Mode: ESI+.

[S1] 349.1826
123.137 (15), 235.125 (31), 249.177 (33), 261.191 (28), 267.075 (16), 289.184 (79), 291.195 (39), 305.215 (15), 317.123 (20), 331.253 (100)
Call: Best ion formula, uncertain: C14H30NaO8+. This ion alone may not settle the call. tR 156 s.

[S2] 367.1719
123.041 (23, C5H8NaO2+), 137.057 (7, C6H10NaO2+), 193.083 (7, C9H14NaO3+), 203.029 (9), 237.110 (15, C11H18NaO4+), 253.105 (7, C11H18NaO5+), 265.140 (11, C13H22NaO4+), 279.157 (9, C14H24NaO4+ (loss of C3H4O3)), 307.151 (6, C15H24NaO5+ (loss of C2H4O2)), 367.173 (100, precursor)
Call: Ion C17H28NaO7+, likely [M+Na]+ of C17H28O7; structure open. Confidence 0.85. tR 159 s.

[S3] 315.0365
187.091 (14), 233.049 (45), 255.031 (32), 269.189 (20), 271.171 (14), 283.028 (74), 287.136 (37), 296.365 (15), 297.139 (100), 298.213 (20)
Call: Reads as inorganic or metal-containing ion. A better scan would help confirm this. Confidence 0.78. tR 163 s.

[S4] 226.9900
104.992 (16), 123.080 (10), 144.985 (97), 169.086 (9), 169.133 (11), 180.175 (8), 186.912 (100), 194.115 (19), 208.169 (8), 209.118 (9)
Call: Reads as inorganic or metal-containing ion. A better scan would help confirm this. Confidence 0.78. tR 165 s.

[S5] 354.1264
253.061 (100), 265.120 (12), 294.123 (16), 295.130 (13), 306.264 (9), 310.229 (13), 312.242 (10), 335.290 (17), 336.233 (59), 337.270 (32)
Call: The ion is C19H20N3O2S+. A better scan would help confirm this. tR 174 s.

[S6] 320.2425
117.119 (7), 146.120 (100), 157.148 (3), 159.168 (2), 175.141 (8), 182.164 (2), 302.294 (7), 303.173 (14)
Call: Best ion formula, uncertain: C16H34NO5+. A better scan would help confirm this. tR 176 s.

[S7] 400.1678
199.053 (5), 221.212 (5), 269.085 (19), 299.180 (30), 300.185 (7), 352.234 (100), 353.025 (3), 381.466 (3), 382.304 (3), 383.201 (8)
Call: The ion is C21H26N3O3S+. A better scan would help confirm this. Much of the strong signal is not assigned to this ion. tR 176 s.

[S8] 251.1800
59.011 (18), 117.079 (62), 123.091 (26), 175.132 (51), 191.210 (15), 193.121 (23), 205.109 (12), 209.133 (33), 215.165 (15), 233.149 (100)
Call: Neutral losses: C3H6 to 209.133. tR 177 s.

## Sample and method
Instrument: LTQ Velos ETD
Run type: pooled QC
Method: LC-MS/MS lipidomics, positive mode
Project: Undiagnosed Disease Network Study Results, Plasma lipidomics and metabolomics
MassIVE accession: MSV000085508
